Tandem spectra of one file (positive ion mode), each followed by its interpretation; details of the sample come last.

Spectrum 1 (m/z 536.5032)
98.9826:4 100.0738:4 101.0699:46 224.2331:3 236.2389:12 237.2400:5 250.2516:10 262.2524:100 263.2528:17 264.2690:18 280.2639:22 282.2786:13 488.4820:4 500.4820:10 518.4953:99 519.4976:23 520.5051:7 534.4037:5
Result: The ion is C34H66NO3+. This scan alone may not settle the call. Retention time: 9.4 min.

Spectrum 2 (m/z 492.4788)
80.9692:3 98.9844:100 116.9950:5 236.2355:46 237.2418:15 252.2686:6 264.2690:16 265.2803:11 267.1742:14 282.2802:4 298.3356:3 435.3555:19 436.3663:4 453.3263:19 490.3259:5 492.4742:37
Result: The ion is C32H62NO2+. May be an in-source fragment. Some main peaks are unassigned, so the spectrum may be mixed. Retention time: 9.4 min.

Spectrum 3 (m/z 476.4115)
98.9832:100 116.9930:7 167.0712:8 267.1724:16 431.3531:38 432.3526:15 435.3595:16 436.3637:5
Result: Tentative composition C30H54NO3+. This scan alone may not settle the call. Some main peaks are unassigned, so the spectrum may be mixed. Retention time: 9.3 min.

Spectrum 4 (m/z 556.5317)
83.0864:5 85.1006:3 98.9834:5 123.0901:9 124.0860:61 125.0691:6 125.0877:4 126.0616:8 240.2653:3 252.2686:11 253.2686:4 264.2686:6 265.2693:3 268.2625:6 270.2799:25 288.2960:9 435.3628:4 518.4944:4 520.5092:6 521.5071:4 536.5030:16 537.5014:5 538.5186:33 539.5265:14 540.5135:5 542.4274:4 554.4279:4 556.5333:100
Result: Neutral losses: H2O to 538.5186. Small ions: 124.0860 C6H10N3+, 85.1006 C6H13+. No formula scored well. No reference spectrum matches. Retention time: 9.3 min.

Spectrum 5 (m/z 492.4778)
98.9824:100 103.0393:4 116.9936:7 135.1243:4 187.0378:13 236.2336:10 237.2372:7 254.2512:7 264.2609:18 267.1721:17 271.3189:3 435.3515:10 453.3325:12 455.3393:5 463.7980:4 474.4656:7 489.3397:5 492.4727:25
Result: The ion is C32H62NO2+. This scan alone may not settle the call. Some main peaks are unassigned, so the spectrum may be mixed. Retention time: 9.3 min.

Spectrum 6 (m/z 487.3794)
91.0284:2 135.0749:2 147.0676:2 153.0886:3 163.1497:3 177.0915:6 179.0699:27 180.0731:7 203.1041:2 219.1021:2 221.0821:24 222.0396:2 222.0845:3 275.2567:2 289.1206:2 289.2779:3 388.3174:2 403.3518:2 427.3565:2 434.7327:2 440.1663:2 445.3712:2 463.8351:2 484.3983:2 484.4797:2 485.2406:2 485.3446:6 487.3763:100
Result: Tentative composition C31H51O4+. This scan alone may not settle the call. Retention time: 9.5 min.

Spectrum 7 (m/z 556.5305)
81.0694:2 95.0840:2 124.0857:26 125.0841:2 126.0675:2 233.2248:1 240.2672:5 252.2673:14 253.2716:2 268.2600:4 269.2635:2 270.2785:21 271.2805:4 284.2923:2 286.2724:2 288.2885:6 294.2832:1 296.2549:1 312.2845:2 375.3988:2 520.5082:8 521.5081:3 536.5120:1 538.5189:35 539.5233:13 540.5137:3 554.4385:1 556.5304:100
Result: Ion C34H70NO4+, likely [M+H]+ of C34H69NO4; structure open. Likely class: Sphingolipids. Estimated probability 0.91. Retention time: 9.3 min.
Fragment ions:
- 556.5304 C34H70NO4+ (precursor)
- 538.5189 C34H68NO3+
- 520.5082 C34H66NO2+
- 296.2549 C18H34NO2+
- 288.2885 C17H38NO2+
- 286.2724 C17H36NO2+
- 284.2923 C18H38NO+
- 270.2785 C17H36NO+
- 252.2673 C17H34N+
- 240.2672 C16H34N+
- 233.2248 C17H29+
- 95.0840 C7H11+
- 81.0694 C6H9+

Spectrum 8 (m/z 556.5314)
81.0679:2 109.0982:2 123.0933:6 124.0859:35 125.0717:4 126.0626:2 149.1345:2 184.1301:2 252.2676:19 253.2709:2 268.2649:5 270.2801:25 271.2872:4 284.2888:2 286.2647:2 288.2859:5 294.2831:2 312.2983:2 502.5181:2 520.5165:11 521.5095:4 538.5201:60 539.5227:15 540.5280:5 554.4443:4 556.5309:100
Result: The ion is C34H70NO4+. This scan alone may not settle the call. Retention time: 9.3 min.

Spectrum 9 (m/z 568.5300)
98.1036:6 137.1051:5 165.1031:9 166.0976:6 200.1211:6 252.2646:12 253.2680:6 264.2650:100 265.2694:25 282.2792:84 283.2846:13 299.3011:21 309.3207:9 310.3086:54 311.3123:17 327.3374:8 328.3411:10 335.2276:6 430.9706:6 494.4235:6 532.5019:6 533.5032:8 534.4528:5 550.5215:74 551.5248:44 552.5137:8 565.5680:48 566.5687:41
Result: The ion is C35H70NO4+. Retention time: 9.4 min.

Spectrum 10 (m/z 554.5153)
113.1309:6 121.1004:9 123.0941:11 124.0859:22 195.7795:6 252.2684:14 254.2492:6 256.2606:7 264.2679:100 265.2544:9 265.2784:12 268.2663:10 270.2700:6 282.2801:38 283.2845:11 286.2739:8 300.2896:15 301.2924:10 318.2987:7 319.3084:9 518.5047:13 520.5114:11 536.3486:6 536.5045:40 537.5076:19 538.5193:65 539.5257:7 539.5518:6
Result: Ion C34H68NO4+, likely [M+H]+ of C34H67NO4; structure open. Retention time: 9.5 min.

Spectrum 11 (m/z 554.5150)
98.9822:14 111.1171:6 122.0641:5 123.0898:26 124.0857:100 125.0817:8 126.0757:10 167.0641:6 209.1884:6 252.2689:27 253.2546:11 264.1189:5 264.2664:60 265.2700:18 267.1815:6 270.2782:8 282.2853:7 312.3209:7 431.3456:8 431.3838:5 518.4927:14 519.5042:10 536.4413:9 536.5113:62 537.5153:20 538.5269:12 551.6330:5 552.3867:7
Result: The ion is C34H68NO4+. Retention time: 9.3 min.

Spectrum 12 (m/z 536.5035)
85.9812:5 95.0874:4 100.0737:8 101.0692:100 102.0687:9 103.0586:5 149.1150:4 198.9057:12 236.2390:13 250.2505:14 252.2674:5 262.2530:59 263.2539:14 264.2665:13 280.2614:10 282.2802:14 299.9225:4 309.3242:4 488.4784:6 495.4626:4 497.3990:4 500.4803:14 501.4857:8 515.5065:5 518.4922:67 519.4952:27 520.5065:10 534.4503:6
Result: The ion is C34H66NO3+. Likely class: Sphingolipids. Estimated probability 0.98. Retention time: 9.4 min.
Fragment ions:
- 518.4922 C34H64NO2+
- 500.4803 C34H62NO+
- 488.4784 C33H62NO+
- 280.2614 C18H34NO+
- 264.2665 C18H34N+
- 262.2530 C18H32N+
- 252.2674 C17H34N+
- 250.2505 C17H32N+

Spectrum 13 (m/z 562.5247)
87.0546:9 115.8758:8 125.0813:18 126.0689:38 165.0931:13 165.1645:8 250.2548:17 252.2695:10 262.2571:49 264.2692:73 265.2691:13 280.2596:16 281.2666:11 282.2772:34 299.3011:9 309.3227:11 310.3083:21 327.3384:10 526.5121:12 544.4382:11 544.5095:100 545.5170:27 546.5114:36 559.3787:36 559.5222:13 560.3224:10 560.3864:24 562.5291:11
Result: Neutral losses: H2O to 544.5095. Small ions: 87.0546 C3H7N2O+. No formula scored well. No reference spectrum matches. Retention time: 9.5 min.

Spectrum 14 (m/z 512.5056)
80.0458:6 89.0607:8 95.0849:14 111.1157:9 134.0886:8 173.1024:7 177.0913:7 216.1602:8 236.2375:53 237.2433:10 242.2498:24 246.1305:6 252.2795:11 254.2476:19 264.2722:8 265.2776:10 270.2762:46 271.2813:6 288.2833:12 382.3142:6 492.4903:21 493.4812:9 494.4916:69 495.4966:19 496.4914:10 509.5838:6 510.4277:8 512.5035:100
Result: Ion C32H66NO3+, likely [M+H]+ of C32H65NO3; structure open. Likely class: Sphingolipids. Estimated probability 0.75. Retention time: 9.4 min.
Fragment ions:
- 512.5035 C32H66NO3+ (precursor)
- 494.4916 C32H64NO2+
- 270.2762 C17H36NO+
- 254.2476 C16H32NO+
- 236.2375 C16H30N+
- 111.1157 C8H15+
- 95.0849 C7H11+

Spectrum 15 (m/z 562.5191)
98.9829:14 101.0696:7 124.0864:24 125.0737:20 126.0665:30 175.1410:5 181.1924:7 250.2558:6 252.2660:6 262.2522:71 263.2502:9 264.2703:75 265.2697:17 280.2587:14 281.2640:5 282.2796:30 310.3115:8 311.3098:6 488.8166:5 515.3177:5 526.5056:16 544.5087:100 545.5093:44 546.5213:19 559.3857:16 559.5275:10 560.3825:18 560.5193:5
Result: The ion is C36H68NO3+. This scan alone may not settle the call. Retention time: 9.5 min.

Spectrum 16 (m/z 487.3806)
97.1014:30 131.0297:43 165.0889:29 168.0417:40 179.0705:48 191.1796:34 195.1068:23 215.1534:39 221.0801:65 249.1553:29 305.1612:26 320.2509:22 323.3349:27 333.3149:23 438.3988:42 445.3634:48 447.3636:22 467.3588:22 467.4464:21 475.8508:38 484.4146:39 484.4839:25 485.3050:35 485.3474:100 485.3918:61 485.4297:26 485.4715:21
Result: Tentative composition C31H51O4+. This scan alone may not settle the call. Retention time: 9.5 min.

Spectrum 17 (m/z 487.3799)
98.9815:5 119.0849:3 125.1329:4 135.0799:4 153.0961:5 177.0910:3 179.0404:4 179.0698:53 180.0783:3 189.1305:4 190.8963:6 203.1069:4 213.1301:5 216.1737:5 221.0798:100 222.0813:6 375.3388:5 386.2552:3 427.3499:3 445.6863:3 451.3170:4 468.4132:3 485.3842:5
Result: Tentative composition C31H51O4+. This scan alone may not settle the call. Estimated probability 0.90. Retention time: 9.5 min.
Fragment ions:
- 221.0798 C12H13O4+
- 179.0698 C10H11O3+
- 135.0799 C9H11O+

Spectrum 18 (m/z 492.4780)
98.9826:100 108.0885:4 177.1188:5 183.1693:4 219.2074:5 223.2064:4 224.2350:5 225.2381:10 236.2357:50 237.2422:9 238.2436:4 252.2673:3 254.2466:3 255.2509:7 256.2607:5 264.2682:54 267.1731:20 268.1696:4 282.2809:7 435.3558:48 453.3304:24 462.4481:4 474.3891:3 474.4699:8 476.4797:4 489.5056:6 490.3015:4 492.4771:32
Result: The ion is C32H62NO2+. May be an in-source fragment. Some main peaks are unassigned, so the spectrum may be mixed. Retention time: 9.3 min.

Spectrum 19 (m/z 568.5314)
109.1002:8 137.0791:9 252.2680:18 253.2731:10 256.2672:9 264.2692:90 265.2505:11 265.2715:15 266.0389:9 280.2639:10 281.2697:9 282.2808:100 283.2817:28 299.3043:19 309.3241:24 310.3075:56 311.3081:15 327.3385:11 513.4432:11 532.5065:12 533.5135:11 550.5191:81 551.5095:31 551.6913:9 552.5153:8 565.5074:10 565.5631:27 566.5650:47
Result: The ion is C35H70NO4+. Retention time: 9.5 min.

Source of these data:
Source: Homo sapiens
Instrument: maXis
Study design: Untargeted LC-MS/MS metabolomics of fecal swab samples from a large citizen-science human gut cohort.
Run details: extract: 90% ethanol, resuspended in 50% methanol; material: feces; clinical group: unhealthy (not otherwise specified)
Study: AmericanGut3K dataset
Keywords: Fecal
